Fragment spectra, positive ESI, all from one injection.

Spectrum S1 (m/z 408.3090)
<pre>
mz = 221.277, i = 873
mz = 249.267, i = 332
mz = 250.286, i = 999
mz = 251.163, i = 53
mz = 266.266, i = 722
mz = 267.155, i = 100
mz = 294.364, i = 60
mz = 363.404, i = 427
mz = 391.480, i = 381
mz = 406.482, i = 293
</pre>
Ion formula probably C24H42NO4+. This scan alone may not settle the call. Much of the strong signal is not assigned to this ion. tR 1653 s.

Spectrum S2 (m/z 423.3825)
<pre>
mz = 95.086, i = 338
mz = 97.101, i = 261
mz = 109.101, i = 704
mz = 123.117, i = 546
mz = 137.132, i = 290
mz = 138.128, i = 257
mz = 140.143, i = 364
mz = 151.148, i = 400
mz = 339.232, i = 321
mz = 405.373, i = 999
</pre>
C27H51O3+; most likely C27H50O3 as [M+H]+. No structure assigned. (p = 0.78). tR 1626 s.
Peak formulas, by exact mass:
95.086: C7H11+
97.101: C7H13+
109.101: C8H13+
123.117: C9H15+
137.132: C10H17+
151.148: C11H19+
405.373: C27H49O2+ loss of H2O

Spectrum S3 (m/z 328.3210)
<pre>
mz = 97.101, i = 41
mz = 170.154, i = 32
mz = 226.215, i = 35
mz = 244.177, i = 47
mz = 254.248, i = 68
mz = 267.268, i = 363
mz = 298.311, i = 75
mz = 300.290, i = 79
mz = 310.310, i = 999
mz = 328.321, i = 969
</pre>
[M+H]+ of C20H41NO2; a weak lead is NAE 18:0, CCCCCCCCCCCCCCCCCC(=O)NCCO or something close to it. (p = 0.57). tR 1633 s.
Peak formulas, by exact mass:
97.101: C7H13+
254.248: C16H32NO+ loss of C4H10O
267.268: C18H35O+ loss of C2H7NO
298.311: C19H40NO+ loss of CH2O
300.290: C18H38NO2+ loss of C2H4
310.310: C20H40NO+ loss of H2O
328.321: C20H42NO2+ (precursor)
Ranked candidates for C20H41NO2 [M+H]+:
NAE 18:0, CCCCCCCCCCCCCCCCCC(=O)NCCO: 0.35
N-(hydroxymethyl)-N-methyloctadecanamide, CCCCCCCCCCCCCCCCCC(=O)N(C)CO: 0.07
something else: 0.58

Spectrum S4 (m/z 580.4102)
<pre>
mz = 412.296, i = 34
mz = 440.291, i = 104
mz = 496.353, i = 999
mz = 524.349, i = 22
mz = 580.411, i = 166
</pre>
Ion formula probably C35H54N3O4+. (p = 0.64). tR 1648 s.
Peak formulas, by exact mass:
440.291: C26H38N3O3+
496.353: C30H46N3O3+ loss of C5H8O
580.411: C35H54N3O4+ (precursor)

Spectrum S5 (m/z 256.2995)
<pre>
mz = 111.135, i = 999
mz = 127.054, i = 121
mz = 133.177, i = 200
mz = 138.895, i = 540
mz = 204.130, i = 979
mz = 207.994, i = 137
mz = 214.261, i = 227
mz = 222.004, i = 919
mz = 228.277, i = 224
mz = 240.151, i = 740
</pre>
Ion formula probably C17H38N+. Much of the strong signal is not assigned to this ion. tR 1737 s.

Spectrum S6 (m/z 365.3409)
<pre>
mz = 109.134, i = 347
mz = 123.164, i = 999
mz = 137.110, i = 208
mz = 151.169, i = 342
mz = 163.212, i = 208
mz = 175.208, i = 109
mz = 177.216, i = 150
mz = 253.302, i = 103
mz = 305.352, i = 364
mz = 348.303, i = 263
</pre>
The ion is C24H45O2+. This scan alone may not settle the call. Much of the strong signal is not assigned to this ion. tR 1636 s.

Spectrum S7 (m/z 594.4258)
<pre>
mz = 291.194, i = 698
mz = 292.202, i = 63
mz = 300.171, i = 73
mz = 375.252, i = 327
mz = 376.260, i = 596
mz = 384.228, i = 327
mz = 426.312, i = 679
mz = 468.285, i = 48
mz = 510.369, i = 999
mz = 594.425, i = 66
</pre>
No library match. Formula candidates: C34H61NO5P+, score 0.44. tR 1691 s.

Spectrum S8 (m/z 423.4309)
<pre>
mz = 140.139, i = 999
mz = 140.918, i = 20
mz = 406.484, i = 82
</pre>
Ion formula probably C27H55N2O+. Much of the strong signal is not assigned to this ion. tR 1688 s.

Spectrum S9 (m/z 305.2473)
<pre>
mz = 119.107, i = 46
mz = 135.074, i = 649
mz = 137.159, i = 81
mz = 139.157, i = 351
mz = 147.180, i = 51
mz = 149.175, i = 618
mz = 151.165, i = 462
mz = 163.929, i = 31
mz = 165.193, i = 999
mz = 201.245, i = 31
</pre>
The ion is C20H33O2+. This scan alone may not settle the call. Much of the strong signal is not assigned to this ion. tR 1657 s.

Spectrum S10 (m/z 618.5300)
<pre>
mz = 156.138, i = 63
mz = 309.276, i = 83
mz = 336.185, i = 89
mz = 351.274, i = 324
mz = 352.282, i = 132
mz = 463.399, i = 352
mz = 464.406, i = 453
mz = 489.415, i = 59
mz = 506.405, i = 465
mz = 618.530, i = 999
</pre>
Reads as inorganic or metal-containing ion. This scan alone may not settle the call. (p = 0.78). tR 1629 s.

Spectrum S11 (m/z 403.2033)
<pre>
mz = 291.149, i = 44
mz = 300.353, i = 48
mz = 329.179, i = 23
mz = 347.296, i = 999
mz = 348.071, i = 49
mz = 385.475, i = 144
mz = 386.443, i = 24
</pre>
Ion formula probably C23H32O4P+. This scan alone may not settle the call. Much of the strong signal is not assigned to this ion. tR 1677 s.

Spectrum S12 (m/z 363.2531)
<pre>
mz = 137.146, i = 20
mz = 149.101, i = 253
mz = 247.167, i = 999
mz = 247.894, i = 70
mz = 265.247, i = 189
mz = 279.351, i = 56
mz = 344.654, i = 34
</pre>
Ion formula probably C22H35O4+. Much of the strong signal is not assigned to this ion. tR 1701 s.

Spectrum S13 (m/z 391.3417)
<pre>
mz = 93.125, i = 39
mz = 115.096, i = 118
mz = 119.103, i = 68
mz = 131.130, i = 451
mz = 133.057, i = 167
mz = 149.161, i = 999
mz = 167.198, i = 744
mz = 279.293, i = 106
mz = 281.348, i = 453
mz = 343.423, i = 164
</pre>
The ion is C22H47O5+. This scan alone may not settle the call. Much of the strong signal is not assigned to this ion. tR 1652 s.

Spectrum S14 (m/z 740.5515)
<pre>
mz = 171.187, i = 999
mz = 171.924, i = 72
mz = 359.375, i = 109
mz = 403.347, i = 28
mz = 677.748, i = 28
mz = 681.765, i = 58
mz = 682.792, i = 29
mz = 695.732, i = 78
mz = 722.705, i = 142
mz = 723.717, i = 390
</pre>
Ion formula probably C38H78NO12+. This scan alone may not settle the call. Much of the strong signal is not assigned to this ion. tR 1620 s.

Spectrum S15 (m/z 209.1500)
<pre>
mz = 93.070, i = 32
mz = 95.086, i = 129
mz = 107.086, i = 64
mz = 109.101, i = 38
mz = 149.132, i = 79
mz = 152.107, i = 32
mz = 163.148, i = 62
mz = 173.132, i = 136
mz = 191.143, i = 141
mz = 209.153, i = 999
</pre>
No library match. No confident formula. tR 1653 s.

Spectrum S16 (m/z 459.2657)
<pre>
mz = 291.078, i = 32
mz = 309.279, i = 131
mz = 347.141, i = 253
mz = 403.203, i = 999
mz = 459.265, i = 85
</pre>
Ion formula probably C27H40O4P+. (p = 0.54). tR 1671 s.
Peak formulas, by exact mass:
347.141: C19H24O4P+
403.203: C23H32O4P+ loss of C4H8
459.265: C27H40O4P+ (precursor)

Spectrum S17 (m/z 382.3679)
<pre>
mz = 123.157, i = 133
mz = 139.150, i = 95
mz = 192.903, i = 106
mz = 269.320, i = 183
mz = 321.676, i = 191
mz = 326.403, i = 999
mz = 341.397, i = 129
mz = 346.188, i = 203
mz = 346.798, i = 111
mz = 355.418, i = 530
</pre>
Ion formula probably C24H48NO2+. Much of the strong signal is not assigned to this ion. tR 1718 s.

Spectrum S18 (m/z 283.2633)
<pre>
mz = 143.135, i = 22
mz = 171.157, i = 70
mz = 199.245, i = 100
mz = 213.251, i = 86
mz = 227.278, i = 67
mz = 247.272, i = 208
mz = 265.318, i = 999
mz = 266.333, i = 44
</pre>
Ion formula probably C18H35O2+. Much of the strong signal is not assigned to this ion. tR 1651 s.

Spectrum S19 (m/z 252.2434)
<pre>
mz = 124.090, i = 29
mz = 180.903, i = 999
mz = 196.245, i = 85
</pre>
The ion is C15H30N3+. This scan alone may not settle the call. Much of the strong signal is not assigned to this ion. tR 1662 s.

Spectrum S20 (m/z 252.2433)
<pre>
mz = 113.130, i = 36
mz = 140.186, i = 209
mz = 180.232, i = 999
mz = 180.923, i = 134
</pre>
The ion is C15H30N3+. This scan alone may not settle the call. Much of the strong signal is not assigned to this ion. tR 1724 s.

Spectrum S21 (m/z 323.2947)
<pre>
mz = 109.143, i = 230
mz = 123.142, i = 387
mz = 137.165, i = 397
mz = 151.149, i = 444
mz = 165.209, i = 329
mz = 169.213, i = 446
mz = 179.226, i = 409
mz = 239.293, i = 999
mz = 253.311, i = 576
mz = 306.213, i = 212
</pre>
The ion is C21H39O2+. This scan alone may not settle the call. Much of the strong signal is not assigned to this ion. tR 1710 s.

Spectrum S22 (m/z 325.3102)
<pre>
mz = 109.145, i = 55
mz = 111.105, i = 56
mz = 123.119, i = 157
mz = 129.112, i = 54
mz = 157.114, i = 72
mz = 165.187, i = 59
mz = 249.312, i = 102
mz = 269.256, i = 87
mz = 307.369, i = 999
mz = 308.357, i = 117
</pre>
The ion is C21H41O2+. This scan alone may not settle the call. Much of the strong signal is not assigned to this ion. tR 1669 s.

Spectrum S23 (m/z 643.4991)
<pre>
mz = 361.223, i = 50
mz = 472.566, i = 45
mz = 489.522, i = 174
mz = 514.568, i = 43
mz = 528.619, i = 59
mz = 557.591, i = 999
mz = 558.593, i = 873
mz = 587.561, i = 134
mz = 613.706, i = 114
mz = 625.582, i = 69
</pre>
Reads as inorganic or metal-containing ion. This scan alone may not settle the call. (p = 0.69). tR 1624 s.

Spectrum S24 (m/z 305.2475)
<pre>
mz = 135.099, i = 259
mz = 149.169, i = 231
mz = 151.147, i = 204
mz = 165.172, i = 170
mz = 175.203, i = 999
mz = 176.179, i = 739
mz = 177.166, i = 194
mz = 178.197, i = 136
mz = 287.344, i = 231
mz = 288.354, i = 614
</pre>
The ion is C20H33O2+. This scan alone may not settle the call. Much of the strong signal is not assigned to this ion. tR 1618 s.

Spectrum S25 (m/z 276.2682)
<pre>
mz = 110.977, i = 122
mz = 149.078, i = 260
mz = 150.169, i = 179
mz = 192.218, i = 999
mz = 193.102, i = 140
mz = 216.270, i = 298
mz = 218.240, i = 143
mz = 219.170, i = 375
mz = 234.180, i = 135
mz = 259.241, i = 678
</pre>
Ion formula probably C19H34N+. Much of the strong signal is not assigned to this ion. tR 1721 s.

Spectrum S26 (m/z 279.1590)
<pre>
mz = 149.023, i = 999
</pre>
[M+H]+ of C16H22O4; a weak lead is Dibutyl phthalate, CCCCOC(=O)c1ccccc1C(=O)OCCCC or something close to it. (p = 0.52). tR 1737 s.
Peak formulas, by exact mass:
149.023: C8H5O3+
Ranked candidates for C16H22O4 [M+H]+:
Dibutyl phthalate, CCCCOC(=O)c1ccccc1C(=O)OCCCC: 0.52
Diisobutyl phthalate, CC(C)COC(=O)c1ccccc1C(=O)OCC(C)C: 0.07
MEHP, CCCCC(CC)COC(=O)c1ccccc1C(=O)O: 0.05
something else: 0.36

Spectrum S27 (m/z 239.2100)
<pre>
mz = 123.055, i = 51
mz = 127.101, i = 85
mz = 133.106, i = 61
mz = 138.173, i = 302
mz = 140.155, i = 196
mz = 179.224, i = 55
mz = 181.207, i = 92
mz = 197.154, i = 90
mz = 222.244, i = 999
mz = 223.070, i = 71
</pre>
The ion is C14H27N2O+. This scan alone may not settle the call. Much of the strong signal is not assigned to this ion. tR 1674 s.

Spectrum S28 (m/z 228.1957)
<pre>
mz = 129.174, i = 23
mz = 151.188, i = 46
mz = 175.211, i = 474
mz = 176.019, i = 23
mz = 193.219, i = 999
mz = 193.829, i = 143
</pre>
Ion formula probably C13H26NO2+. This scan alone may not settle the call. Much of the strong signal is not assigned to this ion. tR 1647 s.

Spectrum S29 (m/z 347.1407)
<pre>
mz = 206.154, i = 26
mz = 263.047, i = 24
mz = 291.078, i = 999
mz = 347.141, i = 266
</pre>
Ion formula probably C19H24O4P+. Possibly formed in the source. (p = 0.53). tR 1685 s.
Peak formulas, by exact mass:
291.078: C15H16O4P+ loss of C4H8
347.141: C19H24O4P+ (precursor)

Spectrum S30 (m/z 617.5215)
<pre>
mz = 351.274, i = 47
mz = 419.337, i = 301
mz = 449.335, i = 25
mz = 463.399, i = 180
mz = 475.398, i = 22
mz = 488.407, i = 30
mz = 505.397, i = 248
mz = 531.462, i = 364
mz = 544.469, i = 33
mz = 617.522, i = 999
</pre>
Reads as inorganic or metal-containing ion. This scan alone may not settle the call. (p = 0.78). tR 1688 s.

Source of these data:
Source: Homo sapiens
Instrument: LTQ Orbitrap Velos
Treatment: icMERS-CoV infection
Material: primary human airway epithelial cells
Time: 48 h
Method: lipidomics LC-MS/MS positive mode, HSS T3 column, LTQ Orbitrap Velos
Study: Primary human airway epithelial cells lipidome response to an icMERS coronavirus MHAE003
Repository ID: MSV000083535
